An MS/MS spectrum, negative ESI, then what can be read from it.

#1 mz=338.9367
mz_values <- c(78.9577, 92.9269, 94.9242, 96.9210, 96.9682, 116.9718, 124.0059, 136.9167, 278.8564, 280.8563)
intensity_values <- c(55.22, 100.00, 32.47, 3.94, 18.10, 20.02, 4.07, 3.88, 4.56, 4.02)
Reads as inorganic or metal-containing ion. Estimated probability 0.65.

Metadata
Organism listed for the study: Rattus norvegicus
MS platform: Thermo Q Exactive HF-X Orbitrap
Run details: method: negative ion mode, reversed phase HSS T3; chromatography: Reversed phase; ACQUITY UPLC HSS T3 (100 x 2.1mm,1.8um); material: Rat H9C2 cell line
Title: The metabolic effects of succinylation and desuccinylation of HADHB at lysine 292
